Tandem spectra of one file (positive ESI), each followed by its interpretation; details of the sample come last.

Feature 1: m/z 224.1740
77.0385 <101> C6H5+
88.1124 <111> C5H14N+
93.0705 <109> C7H9+
150.0261 <112>
164.1162 <148>
165.0553 <99>
182.1285 <299> C9H16N3O+ (loss of C3H6)
182.1649 <88> C10H20N3+ (loss of C2H2O)
207.1572 <85>
224.1755 <999> precursor
[M+H]+ of C12H21N3O; best candidate, uncertain: N-hexyl-1,5-dimethylpyrazole-3-carboxamide, CCCCCCNC(=O)c1cc(C)n(C)n1. Confidence 0.55. It comes off at 17.9 min.
Ranked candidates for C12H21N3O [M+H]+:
N-hexyl-1,5-dimethylpyrazole-3-carboxamide, CCCCCCNC(=O)c1cc(C)n(C)n1: 55%
none of these: 45%

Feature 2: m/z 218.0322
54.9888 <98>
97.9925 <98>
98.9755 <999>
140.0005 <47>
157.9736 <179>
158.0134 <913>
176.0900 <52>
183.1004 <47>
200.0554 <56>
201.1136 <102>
Probably not a sample metabolite as such: calcium adduct ion, CaC6H12NO5+. Confidence 0.62. It comes off at 18.2 min.

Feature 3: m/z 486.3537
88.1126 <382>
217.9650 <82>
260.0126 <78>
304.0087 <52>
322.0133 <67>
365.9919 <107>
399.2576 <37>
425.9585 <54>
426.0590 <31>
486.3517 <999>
By mass alone: 88.1126 C5H14N+. It comes off at 18.8 min.

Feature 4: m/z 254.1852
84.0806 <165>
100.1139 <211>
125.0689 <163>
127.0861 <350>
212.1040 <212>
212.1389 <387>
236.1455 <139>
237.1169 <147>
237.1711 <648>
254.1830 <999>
Neutral losses: C3H6 to 212.1389. By mass alone: 84.0806 C5H10N+. It comes off at 19.9 min.

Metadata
Organism: Rattus norvegicus
Material: plasma
Method: RP LC-QTOF
Project: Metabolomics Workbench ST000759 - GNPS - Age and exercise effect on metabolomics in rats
